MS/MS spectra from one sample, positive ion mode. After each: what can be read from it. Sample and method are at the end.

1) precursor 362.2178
MZ: 101.060; h: 65; label: C5H9O2+ | MZ: 107.086; h: 27; label: C8H11+ | MZ: 109.065; h: 34; label: C7H9O+ | MZ: 109.101; h: 32; label: C8H13+ | MZ: 111.044; h: 19; label: C6H7O2+ | MZ: 111.081; h: 64; label: C7H11O+ | MZ: 113.060; h: 100; label: C6H9O2+ | MZ: 115.075; h: 62; label: C6H11O2+ | MZ: 119.086; h: 11; label: C9H11+ | MZ: 121.101; h: 23; label: C9H13+ | MZ: 123.080; h: 71; label: C8H11O+ | MZ: 123.117; h: 14; label: C9H15+ | MZ: 125.060; h: 22; label: C7H9O2+ | MZ: 125.096; h: 20; label: C8H13O+ | MZ: 127.075; h: 19; label: C7H11O2+ | MZ: 131.070; h: 23; label: C6H11O3+ | MZ: 135.081; h: 11; label: C9H11O+ | MZ: 135.117; h: 9; label: C10H15+ | MZ: 137.096; h: 22; label: C9H13O+ | MZ: 139.075; h: 20; label: C8H11O2+ | MZ: 139.112; h: 9; label: C9H15O+ | MZ: 141.091; h: 22; label: C8H13O2+ | MZ: 153.091; h: 10; label: C9H13O2+ | MZ: 157.086; h: 27; label: C8H13O3+ | MZ: 165.091; h: 10; label: C10H13O2+ | MZ: 169.086; h: 37; label: C9H13O3+ | MZ: 183.102; h: 12; label: C10H15O3+ | MZ: 321.131; h: 14
Result: C17H32NO7+; most likely C17H28O7 as [M+NH4]+. No structure assigned. It comes off at 7.1 min.

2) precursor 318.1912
MZ: 101.060; h: 100; label: C5H9O2+ | MZ: 107.086; h: 17; label: C8H11+ | MZ: 109.065; h: 41; label: C7H9O+ | MZ: 109.101; h: 68; label: C8H13+ | MZ: 111.044; h: 20; label: C6H7O2+ | MZ: 111.081; h: 38; label: C7H11O+ | MZ: 113.060; h: 99; label: C6H9O2+ | MZ: 115.075; h: 80; label: C6H11O2+ | MZ: 119.085; h: 14; label: C9H11+ | MZ: 121.101; h: 32; label: C9H13+ | MZ: 123.081; h: 85; label: C8H11O+ | MZ: 123.117; h: 32; label: C9H15+ | MZ: 125.060; h: 21; label: C7H9O2+ | MZ: 125.096; h: 21; label: C8H13O+ | MZ: 127.075; h: 18; label: C7H11O2+ | MZ: 137.096; h: 39; label: C9H13O+ | MZ: 141.091; h: 23; label: C8H13O2+ | MZ: 149.096; h: 16; label: C10H13O+ | MZ: 155.107; h: 17; label: C9H15O2+ | MZ: 157.086; h: 45; label: C8H13O3+ | MZ: 165.091; h: 25; label: C10H13O2+ | MZ: 165.164; h: 15; label: C12H21+ | MZ: 169.086; h: 41; label: C9H13O3+ | MZ: 179.107; h: 21 | MZ: 183.102; h: 23; label: C10H15O3+ | MZ: 225.112; h: 20; label: C12H17O4+ (C3H11NO2 lost) | MZ: 277.105; h: 48 | MZ: 277.178; h: 21
Result: C15H28NO6+; most likely C15H24O6 as [M+NH4]+. No structure assigned. It comes off at 6.9 min.

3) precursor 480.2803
MZ: 101.060; h: 41; label: C5H9O2+ | MZ: 107.086; h: 17; label: C8H11+ | MZ: 109.065; h: 38; label: C7H9O+ | MZ: 109.101; h: 15; label: C8H13+ | MZ: 111.044; h: 17; label: C6H7O2+ | MZ: 111.081; h: 45; label: C7H11O+ | MZ: 113.060; h: 56; label: C6H9O2+ | MZ: 115.075; h: 47; label: C6H11O2+ | MZ: 121.101; h: 27; label: C9H13+ | MZ: 123.042; h: 17 | MZ: 123.080; h: 100; label: C8H11O+ | MZ: 123.117; h: 10; label: C9H15+ | MZ: 125.060; h: 24; label: C7H9O2+ | MZ: 127.075; h: 11; label: C7H11O2+ | MZ: 131.070; h: 14; label: C6H11O3+ | MZ: 135.080; h: 11; label: C9H11O+ | MZ: 135.117; h: 9; label: C10H15+ | MZ: 137.096; h: 27; label: C9H13O+ | MZ: 139.076; h: 40; label: C8H11O2+ | MZ: 141.091; h: 19; label: C8H13O2+ | MZ: 155.107; h: 9; label: C9H15O2+ | MZ: 157.086; h: 24; label: C8H13O3+ | MZ: 165.091; h: 19; label: C10H13O2+ | MZ: 169.086; h: 29; label: C9H13O3+ | MZ: 181.122; h: 9; label: C11H17O2+ | MZ: 183.102; h: 15; label: C10H15O3+ | MZ: 193.083; h: 12 | MZ: 299.259; h: 15; label: C18H35O3+
Result: Tentative composition C22H42NO10+. This ion alone may not settle the call. It comes off at 6.9 min.

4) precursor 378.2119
MZ: 100.048; h: 11 | MZ: 101.060; h: 79; label: C5H9O2+ | MZ: 107.086; h: 12; label: C8H11+ | MZ: 109.065; h: 39; label: C7H9O+ | MZ: 109.101; h: 25; label: C8H13+ | MZ: 111.044; h: 14; label: C6H7O2+ | MZ: 111.081; h: 86; label: C7H11O+ | MZ: 113.060; h: 100; label: C6H9O2+ | MZ: 115.075; h: 86; label: C6H11O2+ | MZ: 121.101; h: 25; label: C9H13+ | MZ: 123.081; h: 100; label: C8H11O+ | MZ: 125.060; h: 34; label: C7H9O2+ | MZ: 125.096; h: 16; label: C8H13O+ | MZ: 127.075; h: 19; label: C7H11O2+ | MZ: 131.070; h: 38; label: C6H11O3+ | MZ: 137.096; h: 32; label: C9H13O+ | MZ: 139.076; h: 21; label: C8H11O2+ | MZ: 141.055; h: 14; label: C7H9O3+ | MZ: 141.091; h: 65; label: C8H13O2+ | MZ: 142.099; h: 32 | MZ: 151.112; h: 11; label: C10H15O+ | MZ: 153.091; h: 12; label: C9H13O2+ | MZ: 155.107; h: 15; label: C9H15O2+ | MZ: 157.086; h: 23; label: C8H13O3+ | MZ: 169.086; h: 19; label: C9H13O3+ | MZ: 337.126; h: 14 | MZ: 337.161; h: 19 | MZ: 378.213; h: 29; label: C17H32NO8+ precursor
Result: Tentative composition C17H32NO8+. It comes off at 7.0 min.

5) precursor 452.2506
MZ: 101.060; h: 48; label: C5H9O2+ | MZ: 107.086; h: 17; label: C8H11+ | MZ: 109.065; h: 23; label: C7H9O+ | MZ: 109.101; h: 18; label: C8H13+ | MZ: 111.044; h: 10; label: C6H7O2+ | MZ: 111.081; h: 65; label: C7H11O+ | MZ: 113.060; h: 100; label: C6H9O2+ | MZ: 115.075; h: 54; label: C6H11O2+ | MZ: 121.101; h: 18; label: C9H13+ | MZ: 123.042; h: 13 | MZ: 123.080; h: 82; label: C8H11O+ | MZ: 123.117; h: 9; label: C9H15+ | MZ: 125.060; h: 24; label: C7H9O2+ | MZ: 125.096; h: 11; label: C8H13O+ | MZ: 127.075; h: 9; label: C7H11O2+ | MZ: 131.070; h: 35; label: C6H11O3+ | MZ: 135.080; h: 12; label: C9H11O+ | MZ: 137.096; h: 22; label: C9H13O+ | MZ: 139.076; h: 11; label: C8H11O2+ | MZ: 139.112; h: 12; label: C9H15O+ | MZ: 141.091; h: 24; label: C8H13O2+ | MZ: 155.070; h: 9; label: C8H11O3+ | MZ: 155.107; h: 10; label: C9H15O2+ | MZ: 157.086; h: 12; label: C8H13O3+ | MZ: 169.086; h: 17; label: C9H13O3+ | MZ: 193.084; h: 11 | MZ: 209.079; h: 13 | MZ: 299.258; h: 9; label: C18H35O3+
Result: Tentative composition C20H38NO10+. It comes off at 7.1 min.

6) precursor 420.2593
MZ: 101.060; h: 65; label: C5H9O2+ | MZ: 107.086; h: 16; label: C8H11+ | MZ: 109.065; h: 41; label: C7H9O+ | MZ: 109.101; h: 23; label: C8H13+ | MZ: 111.044; h: 16; label: C6H7O2+ | MZ: 111.080; h: 55; label: C7H11O+ | MZ: 113.060; h: 72; label: C6H9O2+ | MZ: 115.075; h: 68; label: C6H11O2+ | MZ: 121.101; h: 22; label: C9H13+ | MZ: 123.080; h: 100; label: C8H11O+ | MZ: 123.117; h: 13; label: C9H15+ | MZ: 125.060; h: 24; label: C7H9O2+ | MZ: 125.096; h: 13; label: C8H13O+ | MZ: 127.076; h: 24; label: C7H11O2+ | MZ: 131.070; h: 15; label: C6H11O3+ | MZ: 135.080; h: 9; label: C9H11O+ | MZ: 137.096; h: 25; label: C9H13O+ | MZ: 139.076; h: 28; label: C8H11O2+ | MZ: 139.112; h: 15; label: C9H15O+ | MZ: 141.091; h: 28; label: C8H13O2+ | MZ: 153.091; h: 19; label: C9H13O2+ | MZ: 157.086; h: 31; label: C8H13O3+ | MZ: 165.091; h: 14; label: C10H13O2+ | MZ: 169.086; h: 36; label: C9H13O3+ | MZ: 171.102; h: 9; label: C9H15O3+ | MZ: 181.123; h: 9; label: C11H17O2+ | MZ: 183.102; h: 9; label: C10H15O3+ | MZ: 285.242; h: 10; label: C17H33O3+
Result: C20H38NO8+; most likely C20H34O8 as [M+NH4]+. No structure assigned. It comes off at 7.0 min.

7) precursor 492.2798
MZ: 101.060; h: 44; label: C5H9O2+ | MZ: 107.086; h: 14; label: C8H11+ | MZ: 109.065; h: 36; label: C7H9O+ | MZ: 109.101; h: 19; label: C8H13+ | MZ: 111.044; h: 15; label: C6H7O2+ | MZ: 111.081; h: 44; label: C7H11O+ | MZ: 113.060; h: 75; label: C6H9O2+ | MZ: 115.075; h: 39; label: C6H11O2+ | MZ: 119.085; h: 9; label: C9H11+ | MZ: 121.101; h: 22; label: C9H13+ | MZ: 123.080; h: 100; label: C8H11O+ | MZ: 123.117; h: 12; label: C9H15+ | MZ: 125.060; h: 22; label: C7H9O2+ | MZ: 125.096; h: 15; label: C8H13O+ | MZ: 127.075; h: 20; label: C7H11O2+ | MZ: 131.070; h: 15; label: C6H11O3+ | MZ: 137.096; h: 25; label: C9H13O+ | MZ: 139.076; h: 28; label: C8H11O2+ | MZ: 141.054; h: 11; label: C7H9O3+ | MZ: 141.091; h: 17; label: C8H13O2+ | MZ: 153.091; h: 12; label: C9H13O2+ | MZ: 155.107; h: 12; label: C9H15O2+ | MZ: 157.086; h: 15; label: C8H13O3+ | MZ: 165.091; h: 11; label: C10H13O2+ | MZ: 169.086; h: 32; label: C9H13O3+ | MZ: 171.102; h: 11; label: C9H15O3+ | MZ: 179.107; h: 13; label: C11H15O2+ | MZ: 195.101; h: 9; label: C11H15O3+
Result: C23H42NO10+; most likely C23H38O10 as [M+NH4]+. No structure assigned. It comes off at 6.9 min.

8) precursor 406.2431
MZ: 101.060; h: 49; label: C5H9O2+ | MZ: 107.086; h: 20; label: C8H11+ | MZ: 109.065; h: 43; label: C7H9O+ | MZ: 109.102; h: 25; label: C8H13+ | MZ: 111.044; h: 19; label: C6H7O2+ | MZ: 111.080; h: 44; label: C7H11O+ | MZ: 113.060; h: 61; label: C6H9O2+ | MZ: 115.075; h: 43; label: C6H11O2+ | MZ: 121.101; h: 35; label: C9H13+ | MZ: 123.080; h: 100; label: C8H11O+ | MZ: 123.117; h: 20; label: C9H15+ | MZ: 125.060; h: 42; label: C7H9O2+ | MZ: 125.096; h: 19; label: C8H13O+ | MZ: 127.075; h: 21; label: C7H11O2+ | MZ: 131.070; h: 10; label: C6H11O3+ | MZ: 135.117; h: 15; label: C10H15+ | MZ: 137.096; h: 28; label: C9H13O+ | MZ: 139.075; h: 21; label: C8H11O2+ | MZ: 141.091; h: 18; label: C8H13O2+ | MZ: 155.107; h: 12; label: C9H15O2+ | MZ: 157.086; h: 24; label: C8H13O3+ | MZ: 165.091; h: 15; label: C10H13O2+ | MZ: 167.071; h: 11; label: C9H11O3+ | MZ: 169.086; h: 85; label: C9H13O3+ | MZ: 170.089; h: 12 | MZ: 183.102; h: 16; label: C10H15O3+ | MZ: 276.180; h: 18; label: C13H26NO5+ | MZ: 406.244; h: 17; label: C19H36NO8+ precursor
Result: C19H36NO8+; most likely C19H32O8 as [M+NH4]+. No structure assigned. It comes off at 6.9 min.

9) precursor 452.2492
MZ: 101.060; h: 48; label: C5H9O2+ | MZ: 107.086; h: 13; label: C8H11+ | MZ: 109.065; h: 36; label: C7H9O+ | MZ: 109.101; h: 17; label: C8H13+ | MZ: 111.044; h: 14; label: C6H7O2+ | MZ: 111.081; h: 49; label: C7H11O+ | MZ: 113.060; h: 95; label: C6H9O2+ | MZ: 115.076; h: 49; label: C6H11O2+ | MZ: 119.086; h: 10; label: C9H11+ | MZ: 121.101; h: 20; label: C9H13+ | MZ: 123.042; h: 14 | MZ: 123.080; h: 75; label: C8H11O+ | MZ: 124.084; h: 13 | MZ: 125.060; h: 19; label: C7H9O2+ | MZ: 125.096; h: 12; label: C8H13O+ | MZ: 127.076; h: 11; label: C7H11O2+ | MZ: 131.070; h: 47; label: C6H11O3+ | MZ: 137.096; h: 19; label: C9H13O+ | MZ: 139.075; h: 23; label: C8H11O2+ | MZ: 141.091; h: 22; label: C8H13O2+ | MZ: 153.091; h: 10; label: C9H13O2+ | MZ: 157.086; h: 20; label: C8H13O3+ | MZ: 169.086; h: 14; label: C9H13O3+ | MZ: 197.190; h: 12; label: C13H25O+ | MZ: 209.079; h: 14 | MZ: 280.264; h: 100 | MZ: 311.258; h: 39; label: C19H35O3+ | MZ: 452.249; h: 13; label: C20H38NO10+ precursor
Result: Tentative composition C20H38NO10+. It comes off at 6.9 min.

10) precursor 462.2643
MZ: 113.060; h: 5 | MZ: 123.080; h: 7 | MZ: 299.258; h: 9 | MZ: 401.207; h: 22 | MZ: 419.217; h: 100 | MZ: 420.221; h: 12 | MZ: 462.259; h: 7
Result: By mass alone: 123.080 C8H11O+, 113.060 C6H9O2+. It comes off at 6.9 min.

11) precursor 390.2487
MZ: 101.060; h: 54; label: C5H9O2+ | MZ: 107.086; h: 17; label: C8H11+ | MZ: 109.065; h: 51; label: C7H9O+ | MZ: 109.101; h: 16; label: C8H13+ | MZ: 111.044; h: 26; label: C6H7O2+ | MZ: 111.081; h: 32; label: C7H11O+ | MZ: 113.060; h: 84; label: C6H9O2+ | MZ: 115.075; h: 50; label: C6H11O2+ | MZ: 121.101; h: 44; label: C9H13+ | MZ: 123.080; h: 100; label: C8H11O+ | MZ: 123.117; h: 18; label: C9H15+ | MZ: 125.060; h: 27; label: C7H9O2+ | MZ: 125.096; h: 19; label: C8H13O+ | MZ: 127.075; h: 21; label: C7H11O2+ | MZ: 137.096; h: 25; label: C9H13O+ | MZ: 139.076; h: 16; label: C8H11O2+ | MZ: 139.112; h: 15; label: C9H15O+ | MZ: 141.091; h: 27; label: C8H13O2+ | MZ: 149.024; h: 22; label: C8H5O3+ | MZ: 151.075; h: 15; label: C9H11O2+ | MZ: 153.091; h: 18; label: C9H13O2+ | MZ: 157.086; h: 16; label: C8H13O3+ | MZ: 165.091; h: 14; label: C10H13O2+ | MZ: 169.086; h: 98; label: C9H13O3+ | MZ: 179.107; h: 14; label: C11H15O2+ | MZ: 181.122; h: 16; label: C11H17O2+ | MZ: 183.102; h: 16; label: C10H15O3+ | MZ: 349.162; h: 17
Result: C19H36NO7+; most likely C19H32O7 as [M+NH4]+. No structure assigned. It comes off at 6.9 min.

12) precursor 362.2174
MZ: 100.047; h: 12 | MZ: 101.060; h: 81; label: C5H9O2+ | MZ: 107.086; h: 25; label: C8H11+ | MZ: 109.065; h: 45; label: C7H9O+ | MZ: 109.101; h: 35; label: C8H13+ | MZ: 111.044; h: 18; label: C6H7O2+ | MZ: 111.081; h: 67; label: C7H11O+ | MZ: 113.060; h: 100; label: C6H9O2+ | MZ: 115.075; h: 61; label: C6H11O2+ | MZ: 119.086; h: 13; label: C9H11+ | MZ: 121.101; h: 25; label: C9H13+ | MZ: 123.080; h: 98; label: C8H11O+ | MZ: 123.117; h: 25; label: C9H15+ | MZ: 125.060; h: 31; label: C7H9O2+ | MZ: 125.096; h: 28; label: C8H13O+ | MZ: 127.075; h: 22; label: C7H11O2+ | MZ: 131.070; h: 29; label: C6H11O3+ | MZ: 137.096; h: 26; label: C9H13O+ | MZ: 139.075; h: 26; label: C8H11O2+ | MZ: 141.091; h: 33; label: C8H13O2+ | MZ: 149.096; h: 12; label: C10H13O+ | MZ: 151.112; h: 13; label: C10H15O+ | MZ: 153.091; h: 14; label: C9H13O2+ | MZ: 155.107; h: 17; label: C9H15O2+ | MZ: 157.086; h: 48; label: C8H13O3+ | MZ: 169.086; h: 43; label: C9H13O3+ | MZ: 179.107; h: 14; label: C11H15O2+ | MZ: 321.168; h: 12
Result: C17H32NO7+; most likely C17H28O7 as [M+NH4]+. No structure assigned. It comes off at 7.0 min.

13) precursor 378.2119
MZ: 101.060; h: 79; label: C5H9O2+ | MZ: 107.086; h: 15; label: C8H11+ | MZ: 109.065; h: 37; label: C7H9O+ | MZ: 109.101; h: 21; label: C8H13+ | MZ: 111.044; h: 19; label: C6H7O2+ | MZ: 111.081; h: 76; label: C7H11O+ | MZ: 113.060; h: 95; label: C6H9O2+ | MZ: 115.075; h: 76; label: C6H11O2+ | MZ: 121.101; h: 21; label: C9H13+ | MZ: 123.081; h: 100; label: C8H11O+ | MZ: 123.117; h: 13; label: C9H15+ | MZ: 124.084; h: 11 | MZ: 125.060; h: 28; label: C7H9O2+ | MZ: 125.096; h: 12; label: C8H13O+ | MZ: 127.076; h: 21; label: C7H11O2+ | MZ: 131.071; h: 30; label: C6H11O3+ | MZ: 137.096; h: 40; label: C9H13O+ | MZ: 139.075; h: 29; label: C8H11O2+ | MZ: 141.091; h: 64; label: C8H13O2+ | MZ: 142.099; h: 33 | MZ: 153.091; h: 17; label: C9H13O2+ | MZ: 155.107; h: 16; label: C9H15O2+ | MZ: 157.086; h: 20; label: C8H13O3+ | MZ: 169.086; h: 22; label: C9H13O3+ | MZ: 319.225; h: 21 | MZ: 337.126; h: 15 | MZ: 337.163; h: 13 | MZ: 378.215; h: 31; label: C17H32NO8+ precursor
Result: Tentative composition C17H32NO8+. It comes off at 7.2 min.

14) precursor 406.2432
MZ: 101.060; h: 49; label: C5H9O2+ | MZ: 107.086; h: 18; label: C8H11+ | MZ: 109.065; h: 45; label: C7H9O+ | MZ: 109.101; h: 19; label: C8H13+ | MZ: 111.044; h: 14; label: C6H7O2+ | MZ: 111.081; h: 47; label: C7H11O+ | MZ: 113.060; h: 75; label: C6H9O2+ | MZ: 115.075; h: 54; label: C6H11O2+ | MZ: 119.086; h: 14; label: C9H11+ | MZ: 121.101; h: 31; label: C9H13+ | MZ: 123.080; h: 100; label: C8H11O+ | MZ: 123.117; h: 10; label: C9H15+ | MZ: 125.060; h: 40; label: C7H9O2+ | MZ: 125.096; h: 13; label: C8H13O+ | MZ: 127.076; h: 19; label: C7H11O2+ | MZ: 131.070; h: 13; label: C6H11O3+ | MZ: 135.117; h: 10; label: C10H15+ | MZ: 137.096; h: 24; label: C9H13O+ | MZ: 139.075; h: 22; label: C8H11O2+ | MZ: 139.112; h: 15; label: C9H15O+ | MZ: 141.091; h: 22; label: C8H13O2+ | MZ: 147.117; h: 10; label: C11H15+ | MZ: 151.076; h: 12; label: C9H11O2+ | MZ: 153.091; h: 18; label: C9H13O2+ | MZ: 157.086; h: 20; label: C8H13O3+ | MZ: 169.086; h: 77; label: C9H13O3+ | MZ: 179.107; h: 16; label: C11H15O2+ | MZ: 276.181; h: 12; label: C13H26NO5+
Result: C19H36NO8+; most likely C19H32O8 as [M+NH4]+. No structure assigned. It comes off at 7.0 min.

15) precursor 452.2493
MZ: 101.060; h: 56; label: C5H9O2+ | MZ: 107.085; h: 20; label: C8H11+ | MZ: 109.065; h: 30; label: C7H9O+ | MZ: 109.101; h: 11; label: C8H13+ | MZ: 111.044; h: 14; label: C6H7O2+ | MZ: 111.081; h: 59; label: C7H11O+ | MZ: 113.060; h: 100; label: C6H9O2+ | MZ: 115.076; h: 36; label: C6H11O2+ | MZ: 121.101; h: 18; label: C9H13+ | MZ: 123.042; h: 15 | MZ: 123.080; h: 76; label: C8H11O+ | MZ: 125.060; h: 20; label: C7H9O2+ | MZ: 125.096; h: 12; label: C8H13O+ | MZ: 127.075; h: 13; label: C7H11O2+ | MZ: 131.070; h: 35; label: C6H11O3+ | MZ: 135.081; h: 8; label: C9H11O+ | MZ: 137.096; h: 22; label: C9H13O+ | MZ: 139.075; h: 19; label: C8H11O2+ | MZ: 141.091; h: 31; label: C8H13O2+ | MZ: 153.091; h: 9; label: C9H13O2+ | MZ: 155.107; h: 8; label: C9H15O2+ | MZ: 157.086; h: 12; label: C8H13O3+ | MZ: 169.086; h: 23; label: C9H13O3+ | MZ: 179.106; h: 11; label: C11H15O2+ | MZ: 193.084; h: 8 | MZ: 209.078; h: 15 | MZ: 280.264; h: 16 | MZ: 311.258; h: 19; label: C19H35O3+
Result: Tentative composition C20H38NO10+. It comes off at 7.0 min.

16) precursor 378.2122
MZ: 101.060; h: 90; label: C5H9O2+ | MZ: 107.086; h: 18; label: C8H11+ | MZ: 109.065; h: 30; label: C7H9O+ | MZ: 109.101; h: 26; label: C8H13+ | MZ: 111.044; h: 14; label: C6H7O2+ | MZ: 111.080; h: 88; label: C7H11O+ | MZ: 113.060; h: 91; label: C6H9O2+ | MZ: 115.075; h: 94; label: C6H11O2+ | MZ: 121.101; h: 26; label: C9H13+ | MZ: 123.080; h: 100; label: C8H11O+ | MZ: 125.060; h: 38; label: C7H9O2+ | MZ: 125.096; h: 15; label: C8H13O+ | MZ: 127.075; h: 20; label: C7H11O2+ | MZ: 131.070; h: 45; label: C6H11O3+ | MZ: 133.101; h: 10; label: C10H13+ | MZ: 137.096; h: 34; label: C9H13O+ | MZ: 139.075; h: 21; label: C8H11O2+ | MZ: 141.091; h: 83; label: C8H13O2+ | MZ: 142.099; h: 26 | MZ: 153.091; h: 10; label: C9H13O2+ | MZ: 155.107; h: 21; label: C9H15O2+ | MZ: 157.086; h: 17; label: C8H13O3+ | MZ: 165.091; h: 12; label: C10H13O2+ | MZ: 169.086; h: 22; label: C9H13O3+ | MZ: 183.102; h: 10; label: C10H15O3+ | MZ: 337.126; h: 11 | MZ: 337.163; h: 16 | MZ: 378.213; h: 36; label: C17H32NO8+ precursor
Result: Tentative composition C17H32NO8+. It comes off at 7.0 min.

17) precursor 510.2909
MZ: 101.060; h: 55; label: C5H9O2+ | MZ: 109.065; h: 24; label: C7H9O+ | MZ: 109.101; h: 15; label: C8H13+ | MZ: 111.044; h: 10; label: C6H7O2+ | MZ: 111.081; h: 48; label: C7H11O+ | MZ: 113.060; h: 75; label: C6H9O2+ | MZ: 115.075; h: 34; label: C6H11O2+ | MZ: 119.086; h: 13; label: C9H11+ | MZ: 121.101; h: 16; label: C9H13+ | MZ: 123.042; h: 22 | MZ: 123.080; h: 100; label: C8H11O+ | MZ: 124.084; h: 10 | MZ: 125.060; h: 17; label: C7H9O2+ | MZ: 125.096; h: 10; label: C8H13O+ | MZ: 131.070; h: 24; label: C6H11O3+ | MZ: 137.096; h: 18; label: C9H13O+ | MZ: 139.075; h: 27; label: C8H11O2+ | MZ: 141.091; h: 15; label: C8H13O2+ | MZ: 149.096; h: 7; label: C10H13O+ | MZ: 155.107; h: 7; label: C9H15O2+ | MZ: 157.086; h: 18; label: C8H13O3+ | MZ: 165.091; h: 9; label: C10H13O2+ | MZ: 169.085; h: 13; label: C9H13O3+ | MZ: 179.106; h: 11; label: C11H15O2+ | MZ: 181.084; h: 9 | MZ: 193.083; h: 10 | MZ: 209.079; h: 17 | MZ: 237.110; h: 9
Result: Tentative composition C23H44NO11+. This ion alone may not settle the call. It comes off at 7.0 min.

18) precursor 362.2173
MZ: 101.060; h: 61; label: C5H9O2+ | MZ: 107.086; h: 17; label: C8H11+ | MZ: 109.065; h: 35; label: C7H9O+ | MZ: 109.101; h: 20; label: C8H13+ | MZ: 111.044; h: 12; label: C6H7O2+ | MZ: 111.080; h: 61; label: C7H11O+ | MZ: 113.060; h: 100; label: C6H9O2+ | MZ: 115.075; h: 49; label: C6H11O2+ | MZ: 119.086; h: 16; label: C9H11+ | MZ: 121.101; h: 29; label: C9H13+ | MZ: 123.080; h: 69; label: C8H11O+ | MZ: 125.060; h: 20; label: C7H9O2+ | MZ: 125.096; h: 13; label: C8H13O+ | MZ: 127.075; h: 18; label: C7H11O2+ | MZ: 131.070; h: 18; label: C6H11O3+ | MZ: 135.117; h: 14; label: C10H15+ | MZ: 137.096; h: 28; label: C9H13O+ | MZ: 139.075; h: 13; label: C8H11O2+ | MZ: 141.091; h: 24; label: C8H13O2+ | MZ: 151.112; h: 10; label: C10H15O+ | MZ: 153.091; h: 16; label: C9H13O2+ | MZ: 155.070; h: 10; label: C8H11O3+ | MZ: 155.107; h: 12; label: C9H15O2+ | MZ: 157.086; h: 38; label: C8H13O3+ | MZ: 165.091; h: 13; label: C10H13O2+ | MZ: 169.086; h: 28; label: C9H13O3+ | MZ: 321.130; h: 10 | MZ: 321.204; h: 11
Result: C17H32NO7+; most likely C17H28O7 as [M+NH4]+. No structure assigned. It comes off at 6.9 min.

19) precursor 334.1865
MZ: 101.060; h: 76; label: C5H9O2+ | MZ: 107.086; h: 9; label: C8H11+ | MZ: 109.065; h: 61; label: C7H9O+ | MZ: 109.101; h: 12; label: C8H13+ | MZ: 111.044; h: 29; label: C6H7O2+ | MZ: 111.081; h: 48; label: C7H11O+ | MZ: 113.060; h: 100; label: C6H9O2+ | MZ: 115.075; h: 85; label: C6H11O2+ | MZ: 121.101; h: 12; label: C9H13+ | MZ: 123.080; h: 48; label: C8H11O+ | MZ: 123.117; h: 9; label: C9H15+ | MZ: 125.060; h: 24; label: C7H9O2+ | MZ: 125.096; h: 10; label: C8H13O+ | MZ: 127.075; h: 16; label: C7H11O2+ | MZ: 131.070; h: 36; label: C6H11O3+ | MZ: 137.096; h: 26; label: C9H13O+ | MZ: 139.075; h: 24; label: C8H11O2+ | MZ: 141.091; h: 14; label: C8H13O2+ | MZ: 149.060; h: 29; label: C9H9O2+ | MZ: 153.091; h: 13; label: C9H13O2+ | MZ: 155.107; h: 12; label: C9H15O2+ | MZ: 165.091; h: 11; label: C10H13O2+ | MZ: 169.086; h: 52; label: C9H13O3+ | MZ: 171.102; h: 16; label: C9H15O3+ | MZ: 179.107; h: 12; label: C11H15O2+ | MZ: 293.100; h: 9 | MZ: 293.136; h: 24 | MZ: 293.172; h: 12
Result: C15H28NO7+; most likely C15H24O7 as [M+NH4]+. No structure assigned. It comes off at 6.9 min.

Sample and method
Species: Pseudomonas sp. GM67
Acquired on: Q Exactive
Strain: Pseudomonas sp. GM67
Medium: R2A
Extract: methanol-water (1:1)
Method: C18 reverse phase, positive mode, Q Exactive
Material: culture supernatant
Study: Populus trees 153 microbial isolates
